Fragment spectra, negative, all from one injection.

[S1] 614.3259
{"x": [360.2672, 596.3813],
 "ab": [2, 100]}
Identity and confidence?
Ion formula C31H49O12-; adduct and structure open. What was isolated is the M+1 isotope of that ion. It comes off at 4180 s. CE 35.

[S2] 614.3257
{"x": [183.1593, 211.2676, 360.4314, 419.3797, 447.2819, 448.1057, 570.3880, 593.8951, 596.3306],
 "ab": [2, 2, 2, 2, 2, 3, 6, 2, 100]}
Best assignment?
Best ion formula, uncertain: C31H49O12-. What was isolated is the M+1 isotope of that ion. It comes off at 4233 s. CE 35.

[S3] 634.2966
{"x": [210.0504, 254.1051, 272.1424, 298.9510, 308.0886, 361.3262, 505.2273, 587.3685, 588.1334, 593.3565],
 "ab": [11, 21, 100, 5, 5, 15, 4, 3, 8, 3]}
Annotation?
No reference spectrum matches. No confident formula. It comes off at 4208 s. CE 35.

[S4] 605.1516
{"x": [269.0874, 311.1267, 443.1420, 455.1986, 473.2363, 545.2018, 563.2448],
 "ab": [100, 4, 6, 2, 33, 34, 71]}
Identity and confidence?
Ion formula C28H29O15-; adduct and structure open. This scan alone may not settle the call. Some main peaks are unassigned, so the spectrum may be mixed. It comes off at 4330 s. CE 35.

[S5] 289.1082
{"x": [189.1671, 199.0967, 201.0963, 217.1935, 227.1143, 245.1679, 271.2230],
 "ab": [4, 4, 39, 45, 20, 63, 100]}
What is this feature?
Ion formula C16H17O5-; adduct and structure open. This scan alone may not settle the call. Some main peaks are unassigned, so the spectrum may be mixed. It comes off at 4254 s. CE 35.

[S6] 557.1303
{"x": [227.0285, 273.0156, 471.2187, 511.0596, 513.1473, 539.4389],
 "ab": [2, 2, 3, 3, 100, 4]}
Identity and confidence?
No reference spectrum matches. Tentative formulas, best first: C19H31N2O13P2- (41% of fragment height). It comes off at 4380 s. CE 35.

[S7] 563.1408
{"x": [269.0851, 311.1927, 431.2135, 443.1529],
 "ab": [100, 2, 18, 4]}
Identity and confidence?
Ion formula C26H27O14-; adduct and structure open. This scan alone may not settle the call. Some main peaks are unassigned, so the spectrum may be mixed. It comes off at 4202 s. CE 35.

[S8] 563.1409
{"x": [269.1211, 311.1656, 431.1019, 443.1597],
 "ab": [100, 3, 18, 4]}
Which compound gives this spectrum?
Best ion formula, uncertain: C26H27O14-. This scan alone may not settle the call. Some main peaks are unassigned, so the spectrum may be mixed. It comes off at 4310 s. CE 35.

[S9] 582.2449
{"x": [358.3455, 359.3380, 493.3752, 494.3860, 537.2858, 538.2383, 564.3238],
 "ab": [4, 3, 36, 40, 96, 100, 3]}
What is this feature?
Best ion formula, uncertain: C33H33N4O6-. What was isolated is the M+1 isotope of that ion. The spectrum may be mixed. It comes off at 4286 s. CE 35.

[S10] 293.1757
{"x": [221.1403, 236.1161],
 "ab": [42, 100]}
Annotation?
Best ion formula, uncertain: C17H25O4-. This scan alone may not settle the call. Some main peaks are unassigned, so the spectrum may be mixed. It comes off at 4433 s. CE 35.

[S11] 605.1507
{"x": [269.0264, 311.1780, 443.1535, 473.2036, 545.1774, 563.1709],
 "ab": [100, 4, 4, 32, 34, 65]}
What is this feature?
Best ion formula, uncertain: C28H29O15-. This scan alone may not settle the call. Some main peaks are unassigned, so the spectrum may be mixed. It comes off at 4275 s. CE 35.

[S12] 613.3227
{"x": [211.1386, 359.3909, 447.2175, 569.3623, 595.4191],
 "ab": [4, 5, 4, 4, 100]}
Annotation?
Ion formula C31H49O12-; adduct and structure open. This scan alone may not settle the call. Some main peaks are unassigned, so the spectrum may be mixed. It comes off at 4201 s. CE 35.

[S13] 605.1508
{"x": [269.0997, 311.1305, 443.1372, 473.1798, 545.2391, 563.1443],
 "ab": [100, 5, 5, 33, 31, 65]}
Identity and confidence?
Ion formula C28H29O15-; adduct and structure open. This scan alone may not settle the call. It comes off at 4386 s. CE 35.

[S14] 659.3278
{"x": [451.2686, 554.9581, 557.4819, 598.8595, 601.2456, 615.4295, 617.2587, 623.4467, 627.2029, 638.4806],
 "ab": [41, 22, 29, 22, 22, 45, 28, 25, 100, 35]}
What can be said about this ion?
Best ion formula, uncertain: C32H51O14-. Some main peaks are unassigned, so the spectrum may be mixed. It comes off at 4189 s. CE 35.

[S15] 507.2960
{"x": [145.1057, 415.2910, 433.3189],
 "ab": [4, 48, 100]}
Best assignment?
Best ion formula, uncertain: C28H43O8-. This scan alone may not settle the call. Some main peaks are unassigned, so the spectrum may be mixed. It comes off at 4400 s. CE 35.

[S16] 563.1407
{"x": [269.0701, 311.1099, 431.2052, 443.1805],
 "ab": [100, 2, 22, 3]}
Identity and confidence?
Ion formula C26H27O14-; adduct and structure open. This scan alone may not settle the call. Some main peaks are unassigned, so the spectrum may be mixed. It comes off at 4284 s. CE 35.

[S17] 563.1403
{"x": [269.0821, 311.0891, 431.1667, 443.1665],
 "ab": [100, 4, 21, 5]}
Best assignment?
C26H27O14-; most likely C26H28O14 as [M-H]-. No structure assigned. This scan alone may not settle the call. It comes off at 4259 s. CE 35.
Possible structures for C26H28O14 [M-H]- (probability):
Apiin, O=c1cc(-c2ccc(O)cc2)oc2cc(OC3OC(CO)C(O)C(O)C3OC3OCC(O)(CO)C3O)cc(O)c12 (16%)
other (84%)

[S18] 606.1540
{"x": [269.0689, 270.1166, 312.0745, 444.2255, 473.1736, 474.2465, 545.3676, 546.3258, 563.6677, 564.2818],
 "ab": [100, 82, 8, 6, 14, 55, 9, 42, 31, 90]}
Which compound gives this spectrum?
Best ion formula, uncertain: C28H29O15-. What was isolated is the M+1 isotope of that ion. It comes off at 4294 s. CE 35.

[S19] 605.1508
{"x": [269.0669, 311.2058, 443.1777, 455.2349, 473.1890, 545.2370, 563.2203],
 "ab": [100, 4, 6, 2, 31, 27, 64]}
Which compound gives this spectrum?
Best ion formula, uncertain: C28H29O15-. This scan alone may not settle the call. Some main peaks are unassigned, so the spectrum may be mixed. It comes off at 4303 s. CE 35.

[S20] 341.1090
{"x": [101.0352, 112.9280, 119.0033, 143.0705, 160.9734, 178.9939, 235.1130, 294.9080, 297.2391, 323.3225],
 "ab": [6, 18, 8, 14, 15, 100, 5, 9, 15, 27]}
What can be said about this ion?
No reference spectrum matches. Tentative formulas, best first: C13H17N4O7- (37% of fragment height). It comes off at 4300 s. CE 35.

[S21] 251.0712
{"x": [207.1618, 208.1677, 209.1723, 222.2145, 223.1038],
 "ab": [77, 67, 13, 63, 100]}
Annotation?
Best ion formula, uncertain: C16H11O3-. This scan alone may not settle the call. It comes off at 4427 s. CE 35.

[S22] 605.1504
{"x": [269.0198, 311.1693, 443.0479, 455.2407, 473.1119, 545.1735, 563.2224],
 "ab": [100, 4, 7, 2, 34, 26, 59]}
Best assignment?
Ion formula C28H29O15-; adduct and structure open. This scan alone may not settle the call. Some main peaks are unassigned, so the spectrum may be mixed. It comes off at 4440 s. CE 35.

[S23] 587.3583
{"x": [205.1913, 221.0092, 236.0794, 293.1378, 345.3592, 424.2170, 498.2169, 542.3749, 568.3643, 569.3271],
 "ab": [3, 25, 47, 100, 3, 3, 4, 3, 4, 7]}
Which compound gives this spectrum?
Best ion formula, uncertain: C34H51O8-. This scan alone may not settle the call. It comes off at 4447 s. CE 35.

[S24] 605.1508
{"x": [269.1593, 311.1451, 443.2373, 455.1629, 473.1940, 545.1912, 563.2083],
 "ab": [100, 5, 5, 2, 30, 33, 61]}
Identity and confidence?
Best ion formula, uncertain: C28H29O15-. This scan alone may not settle the call. Some main peaks are unassigned, so the spectrum may be mixed. It comes off at 4195 s. CE 35.

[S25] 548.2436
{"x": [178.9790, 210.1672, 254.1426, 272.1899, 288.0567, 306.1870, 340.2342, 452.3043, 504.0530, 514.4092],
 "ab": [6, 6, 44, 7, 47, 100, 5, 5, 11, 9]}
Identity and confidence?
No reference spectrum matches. Tentative formulas, best first: C27H38N3O7S- (60% of fragment height). It comes off at 4223 s. CE 35.

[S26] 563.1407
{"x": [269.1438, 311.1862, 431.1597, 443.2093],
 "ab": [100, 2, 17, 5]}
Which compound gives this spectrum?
Best ion formula, uncertain: C26H27O14-. This scan alone may not settle the call. Some main peaks are unassigned, so the spectrum may be mixed. It comes off at 4373 s. CE 35.

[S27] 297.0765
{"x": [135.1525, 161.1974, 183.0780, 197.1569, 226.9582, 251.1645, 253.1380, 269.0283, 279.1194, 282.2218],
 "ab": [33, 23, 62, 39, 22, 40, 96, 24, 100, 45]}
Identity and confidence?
Best ion formula, uncertain: C17H13O5-. Another ion of the same compound would help confirm this. Some main peaks are unassigned, so the spectrum may be mixed. It comes off at 4417 s. CE 35.

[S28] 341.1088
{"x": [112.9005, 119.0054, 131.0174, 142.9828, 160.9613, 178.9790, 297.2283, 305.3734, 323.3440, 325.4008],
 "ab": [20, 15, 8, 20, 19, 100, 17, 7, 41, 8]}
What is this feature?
Best ion formula, uncertain: C12H21O11-. Some main peaks are unassigned, so the spectrum may be mixed. It comes off at 4211 s. CE 35.

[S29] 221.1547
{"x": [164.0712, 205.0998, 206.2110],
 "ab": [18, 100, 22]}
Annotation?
Best ion formula, uncertain: C14H21O2-. This scan alone may not settle the call. Some main peaks are unassigned, so the spectrum may be mixed. It comes off at 4441 s. CE 35.

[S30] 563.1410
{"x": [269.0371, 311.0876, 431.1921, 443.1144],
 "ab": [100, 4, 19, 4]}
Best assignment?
Best ion formula, uncertain: C26H27O14-. This scan alone may not settle the call. It comes off at 4348 s. CE 35.

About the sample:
Listed for the study as a whole: Petroselinum crispum, blank sample
MS platform: LTQ-FT (Thermo Fisher Scientific)
Sample metadata: tissue: shoot; organism: Petroselinum crispum; treatment: greenhouse grown, 34S labeled
Data set: LC-MS analysis of parsley
